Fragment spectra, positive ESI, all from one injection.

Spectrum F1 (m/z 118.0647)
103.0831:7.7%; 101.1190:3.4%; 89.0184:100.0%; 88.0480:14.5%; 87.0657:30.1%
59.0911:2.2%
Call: Best ion formula, uncertain: C8H8N+. A better scan would help confirm this. Much of the strong signal is not assigned to this ion. Eluted at 8.9 min.

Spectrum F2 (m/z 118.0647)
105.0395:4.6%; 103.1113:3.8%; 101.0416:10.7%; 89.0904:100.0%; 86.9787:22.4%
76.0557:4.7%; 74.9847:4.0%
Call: Best ion formula, uncertain: C8H8N+. A better scan would help confirm this. Much of the strong signal is not assigned to this ion. Eluted at 8.9 min.

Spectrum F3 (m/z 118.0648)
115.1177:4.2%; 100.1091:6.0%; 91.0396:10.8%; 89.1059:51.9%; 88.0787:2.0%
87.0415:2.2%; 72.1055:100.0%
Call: Best ion formula, uncertain: C8H8N+. A better scan would help confirm this. Much of the strong signal is not assigned to this ion. Eluted at 8.9 min.

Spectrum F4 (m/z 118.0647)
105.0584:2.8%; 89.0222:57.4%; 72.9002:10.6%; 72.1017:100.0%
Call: Best ion formula, uncertain: C8H8N+. A better scan would help confirm this. Much of the strong signal is not assigned to this ion. Eluted at 8.9 min.

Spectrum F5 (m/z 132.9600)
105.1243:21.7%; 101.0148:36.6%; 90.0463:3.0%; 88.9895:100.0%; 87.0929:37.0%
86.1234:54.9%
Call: Likely inorganic or metal-containing ion. A better scan would help confirm this. Estimated probability 0.78. Eluted at 9.0 min.

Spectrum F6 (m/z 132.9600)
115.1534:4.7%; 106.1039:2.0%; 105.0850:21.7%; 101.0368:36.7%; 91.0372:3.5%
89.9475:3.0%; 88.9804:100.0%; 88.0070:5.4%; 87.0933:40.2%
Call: Likely inorganic or metal-containing ion. A better scan would help confirm this. Estimated probability 0.78. Eluted at 9.0 min.

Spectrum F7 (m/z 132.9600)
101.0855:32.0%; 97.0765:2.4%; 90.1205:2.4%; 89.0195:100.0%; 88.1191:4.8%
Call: Likely inorganic or metal-containing ion. A better scan would help confirm this. Estimated probability 0.78. Eluted at 9.0 min.

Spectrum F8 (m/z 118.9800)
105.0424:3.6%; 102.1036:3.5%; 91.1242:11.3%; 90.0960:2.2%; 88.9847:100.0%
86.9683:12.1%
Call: Likely inorganic or metal-containing ion. A better scan would help confirm this. Estimated probability 0.78. Eluted at 9.0 min.

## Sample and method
Organism: Homo sapiens
MS platform: LTQ Orbitrap Velos (Thermo Scientific)
Sample: material: maternal plasma
Study: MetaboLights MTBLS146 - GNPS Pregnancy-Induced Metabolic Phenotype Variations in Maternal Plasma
